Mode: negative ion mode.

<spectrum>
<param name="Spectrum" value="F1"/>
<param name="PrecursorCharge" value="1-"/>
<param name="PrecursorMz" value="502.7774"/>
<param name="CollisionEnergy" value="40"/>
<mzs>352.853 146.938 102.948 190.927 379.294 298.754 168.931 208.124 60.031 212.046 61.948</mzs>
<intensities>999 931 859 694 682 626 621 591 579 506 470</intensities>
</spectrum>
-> Likely inorganic or metal-containing ion. The spectrum may be mixed. RT = 56 s

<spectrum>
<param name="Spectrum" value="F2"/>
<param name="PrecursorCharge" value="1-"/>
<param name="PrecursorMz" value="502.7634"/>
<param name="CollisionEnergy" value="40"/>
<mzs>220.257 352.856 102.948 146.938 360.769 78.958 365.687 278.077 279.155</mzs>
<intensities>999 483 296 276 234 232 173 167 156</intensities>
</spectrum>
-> Likely inorganic or metal-containing ion. The spectrum may be mixed. RT = 56 s

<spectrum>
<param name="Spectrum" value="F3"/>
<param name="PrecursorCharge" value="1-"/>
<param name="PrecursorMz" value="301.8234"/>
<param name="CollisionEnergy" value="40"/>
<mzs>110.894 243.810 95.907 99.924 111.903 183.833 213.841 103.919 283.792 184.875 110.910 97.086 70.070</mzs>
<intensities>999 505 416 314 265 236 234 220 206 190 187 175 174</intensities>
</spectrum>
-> Likely inorganic or metal-containing ion. RT = 56 s

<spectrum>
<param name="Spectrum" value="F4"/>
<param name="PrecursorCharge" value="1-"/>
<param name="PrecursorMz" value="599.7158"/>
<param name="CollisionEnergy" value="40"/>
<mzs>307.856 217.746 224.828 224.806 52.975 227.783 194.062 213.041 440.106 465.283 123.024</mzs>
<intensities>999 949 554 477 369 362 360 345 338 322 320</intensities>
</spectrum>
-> Likely inorganic or metal-containing ion. RT = 56 s

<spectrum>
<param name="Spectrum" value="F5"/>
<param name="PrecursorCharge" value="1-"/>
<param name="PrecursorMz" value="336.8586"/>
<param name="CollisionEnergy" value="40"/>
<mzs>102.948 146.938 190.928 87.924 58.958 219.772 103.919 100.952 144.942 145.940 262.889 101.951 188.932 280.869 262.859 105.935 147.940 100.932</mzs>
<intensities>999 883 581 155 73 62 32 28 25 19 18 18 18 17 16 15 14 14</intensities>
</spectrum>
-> Likely inorganic or metal-containing ion. RT = 56 s

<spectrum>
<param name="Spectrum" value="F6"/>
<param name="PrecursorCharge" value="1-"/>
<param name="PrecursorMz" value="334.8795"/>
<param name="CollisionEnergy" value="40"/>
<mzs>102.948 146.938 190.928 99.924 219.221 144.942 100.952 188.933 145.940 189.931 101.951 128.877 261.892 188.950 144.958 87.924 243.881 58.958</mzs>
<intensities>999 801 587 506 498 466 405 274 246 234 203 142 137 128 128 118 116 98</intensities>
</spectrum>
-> Likely inorganic or metal-containing ion. The spectrum may be mixed. RT = 56 s

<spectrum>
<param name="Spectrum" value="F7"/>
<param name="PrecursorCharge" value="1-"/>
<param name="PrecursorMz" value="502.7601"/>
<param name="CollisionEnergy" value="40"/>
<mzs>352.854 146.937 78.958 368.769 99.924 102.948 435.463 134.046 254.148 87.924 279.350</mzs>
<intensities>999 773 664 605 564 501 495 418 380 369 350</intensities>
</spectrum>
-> Likely inorganic or metal-containing ion. RT = 57 s

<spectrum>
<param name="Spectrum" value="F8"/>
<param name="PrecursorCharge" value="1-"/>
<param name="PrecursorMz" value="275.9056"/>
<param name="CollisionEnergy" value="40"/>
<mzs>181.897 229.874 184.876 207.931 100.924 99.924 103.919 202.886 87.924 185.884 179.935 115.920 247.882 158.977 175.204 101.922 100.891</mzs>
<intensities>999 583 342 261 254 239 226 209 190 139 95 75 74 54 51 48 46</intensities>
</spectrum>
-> Likely inorganic or metal-containing ion. The spectrum may be mixed. RT = 57 s

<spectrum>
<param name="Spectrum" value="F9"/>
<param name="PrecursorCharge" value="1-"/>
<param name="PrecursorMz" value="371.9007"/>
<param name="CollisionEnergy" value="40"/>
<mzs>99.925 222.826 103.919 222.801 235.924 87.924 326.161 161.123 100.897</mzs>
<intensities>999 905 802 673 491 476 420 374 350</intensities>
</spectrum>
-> Likely inorganic or metal-containing ion. RT = 57 s

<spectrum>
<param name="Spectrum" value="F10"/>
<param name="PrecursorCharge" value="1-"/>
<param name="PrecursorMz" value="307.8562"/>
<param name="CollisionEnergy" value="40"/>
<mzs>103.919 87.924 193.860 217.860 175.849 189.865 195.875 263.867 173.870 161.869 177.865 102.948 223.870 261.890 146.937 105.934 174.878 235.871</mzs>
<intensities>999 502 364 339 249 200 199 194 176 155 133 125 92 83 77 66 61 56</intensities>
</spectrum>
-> Likely inorganic or metal-containing ion. RT = 57 s

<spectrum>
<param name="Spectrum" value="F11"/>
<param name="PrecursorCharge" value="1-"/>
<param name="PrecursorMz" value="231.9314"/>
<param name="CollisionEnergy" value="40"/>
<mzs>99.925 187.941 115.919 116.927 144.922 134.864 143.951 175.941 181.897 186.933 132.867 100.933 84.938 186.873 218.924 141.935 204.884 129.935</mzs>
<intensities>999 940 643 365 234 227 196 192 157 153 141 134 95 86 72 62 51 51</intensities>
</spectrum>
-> Likely inorganic or metal-containing ion. RT = 57 s

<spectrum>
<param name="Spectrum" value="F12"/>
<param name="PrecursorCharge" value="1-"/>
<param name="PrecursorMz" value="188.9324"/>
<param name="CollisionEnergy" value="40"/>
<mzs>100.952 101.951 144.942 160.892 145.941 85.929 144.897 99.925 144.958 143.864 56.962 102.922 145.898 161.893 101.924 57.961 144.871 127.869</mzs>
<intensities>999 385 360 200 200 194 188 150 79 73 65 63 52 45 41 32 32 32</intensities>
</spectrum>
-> Likely inorganic or metal-containing ion. RT = 57 s

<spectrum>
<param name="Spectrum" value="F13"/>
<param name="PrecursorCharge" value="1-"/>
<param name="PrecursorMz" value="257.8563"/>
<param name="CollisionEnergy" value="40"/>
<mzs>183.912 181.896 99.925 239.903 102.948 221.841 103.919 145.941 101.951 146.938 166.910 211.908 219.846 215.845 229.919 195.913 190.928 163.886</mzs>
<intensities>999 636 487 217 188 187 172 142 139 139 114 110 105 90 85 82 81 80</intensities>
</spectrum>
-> Likely inorganic or metal-containing ion. The spectrum may be mixed. RT = 57 s

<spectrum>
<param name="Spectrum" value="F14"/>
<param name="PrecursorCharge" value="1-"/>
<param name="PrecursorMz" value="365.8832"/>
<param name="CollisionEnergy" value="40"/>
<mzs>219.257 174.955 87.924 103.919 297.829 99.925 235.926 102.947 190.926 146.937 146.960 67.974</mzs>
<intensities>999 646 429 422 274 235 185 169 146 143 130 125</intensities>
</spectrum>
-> Likely inorganic or metal-containing ion. The spectrum may be mixed. RT = 57 s

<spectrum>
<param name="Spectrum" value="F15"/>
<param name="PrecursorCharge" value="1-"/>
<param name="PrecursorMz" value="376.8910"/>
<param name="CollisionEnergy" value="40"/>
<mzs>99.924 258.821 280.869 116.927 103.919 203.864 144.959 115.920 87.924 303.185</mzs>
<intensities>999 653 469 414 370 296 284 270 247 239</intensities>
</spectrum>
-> Likely inorganic or metal-containing ion. The spectrum may be mixed. RT = 57 s

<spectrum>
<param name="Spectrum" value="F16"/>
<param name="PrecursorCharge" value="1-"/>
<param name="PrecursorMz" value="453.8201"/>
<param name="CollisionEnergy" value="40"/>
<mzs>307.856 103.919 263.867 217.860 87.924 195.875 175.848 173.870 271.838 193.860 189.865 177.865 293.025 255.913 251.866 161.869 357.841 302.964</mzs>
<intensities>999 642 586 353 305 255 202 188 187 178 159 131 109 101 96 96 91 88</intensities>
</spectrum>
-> Likely inorganic or metal-containing ion. The spectrum may be mixed. RT = 57 s

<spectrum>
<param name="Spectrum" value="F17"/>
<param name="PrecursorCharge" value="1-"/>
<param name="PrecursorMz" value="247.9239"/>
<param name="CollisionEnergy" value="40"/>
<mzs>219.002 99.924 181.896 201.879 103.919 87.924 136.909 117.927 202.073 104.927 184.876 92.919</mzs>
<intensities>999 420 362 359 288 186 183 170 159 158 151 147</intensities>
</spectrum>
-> Likely inorganic or metal-containing ion. The spectrum may be mixed. RT = 57 s

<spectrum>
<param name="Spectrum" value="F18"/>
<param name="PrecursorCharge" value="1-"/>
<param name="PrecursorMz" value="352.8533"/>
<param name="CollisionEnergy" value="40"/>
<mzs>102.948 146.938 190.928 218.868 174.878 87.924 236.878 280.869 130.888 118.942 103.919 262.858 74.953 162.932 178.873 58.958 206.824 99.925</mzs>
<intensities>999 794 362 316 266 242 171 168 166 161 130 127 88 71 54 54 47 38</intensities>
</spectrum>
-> Likely inorganic or metal-containing ion. RT = 58 s

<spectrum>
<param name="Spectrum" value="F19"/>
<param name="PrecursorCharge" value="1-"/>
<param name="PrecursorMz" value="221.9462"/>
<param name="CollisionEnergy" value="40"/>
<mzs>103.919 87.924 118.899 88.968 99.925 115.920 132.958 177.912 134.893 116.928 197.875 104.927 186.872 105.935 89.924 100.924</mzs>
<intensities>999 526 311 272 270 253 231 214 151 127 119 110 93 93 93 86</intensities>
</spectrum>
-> Likely inorganic or metal-containing ion. RT = 58 s

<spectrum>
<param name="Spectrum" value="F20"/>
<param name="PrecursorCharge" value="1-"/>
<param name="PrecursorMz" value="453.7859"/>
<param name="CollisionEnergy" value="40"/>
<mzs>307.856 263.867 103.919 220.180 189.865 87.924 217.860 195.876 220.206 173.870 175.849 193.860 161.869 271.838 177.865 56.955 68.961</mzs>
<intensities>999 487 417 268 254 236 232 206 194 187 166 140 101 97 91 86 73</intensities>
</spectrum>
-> Likely inorganic or metal-containing ion. RT = 58 s

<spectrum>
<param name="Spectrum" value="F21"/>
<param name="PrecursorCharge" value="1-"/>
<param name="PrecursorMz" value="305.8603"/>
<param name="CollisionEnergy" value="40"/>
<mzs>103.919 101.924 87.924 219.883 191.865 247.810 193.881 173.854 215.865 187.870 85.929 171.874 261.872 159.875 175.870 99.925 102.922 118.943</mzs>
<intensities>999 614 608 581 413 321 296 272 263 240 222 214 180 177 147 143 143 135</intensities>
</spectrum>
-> Likely inorganic or metal-containing ion. RT = 58 s

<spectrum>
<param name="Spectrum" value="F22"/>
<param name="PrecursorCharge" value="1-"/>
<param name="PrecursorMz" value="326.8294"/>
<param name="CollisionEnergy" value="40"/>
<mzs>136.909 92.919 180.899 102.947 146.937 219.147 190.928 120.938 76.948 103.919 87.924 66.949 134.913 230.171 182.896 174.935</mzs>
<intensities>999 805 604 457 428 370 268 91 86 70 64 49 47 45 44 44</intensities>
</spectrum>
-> Likely inorganic or metal-containing ion. RT = 58 s

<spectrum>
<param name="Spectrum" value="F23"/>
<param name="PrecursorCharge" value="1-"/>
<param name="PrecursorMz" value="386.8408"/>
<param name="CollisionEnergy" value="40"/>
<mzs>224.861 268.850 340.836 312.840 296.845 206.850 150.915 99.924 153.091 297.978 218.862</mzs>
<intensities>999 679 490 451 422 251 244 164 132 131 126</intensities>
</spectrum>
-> Likely inorganic or metal-containing ion. RT = 58 s

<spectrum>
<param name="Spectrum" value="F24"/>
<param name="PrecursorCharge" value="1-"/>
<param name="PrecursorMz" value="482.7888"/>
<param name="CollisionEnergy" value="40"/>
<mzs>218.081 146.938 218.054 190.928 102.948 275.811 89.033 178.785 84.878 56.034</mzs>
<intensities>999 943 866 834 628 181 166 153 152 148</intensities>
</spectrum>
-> Likely inorganic or metal-containing ion. This scan alone may not settle the call. RT = 58 s

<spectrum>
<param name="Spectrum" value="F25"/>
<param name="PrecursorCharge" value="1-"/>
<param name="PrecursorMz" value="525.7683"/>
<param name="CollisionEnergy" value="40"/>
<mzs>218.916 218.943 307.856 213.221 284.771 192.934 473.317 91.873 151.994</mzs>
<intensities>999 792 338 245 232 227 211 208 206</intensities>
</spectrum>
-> Likely inorganic or metal-containing ion. RT = 58 s

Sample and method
Organism: Edwardsiella tarda
Mass spectrometer: Agilent 6470A
Sample: material: Bacterial cells; strain: ATCC 15947; time: 5 h; medium: M9 minimal medium; treatment: exogenous L-arginine; sample source: Wild-type
Dataset: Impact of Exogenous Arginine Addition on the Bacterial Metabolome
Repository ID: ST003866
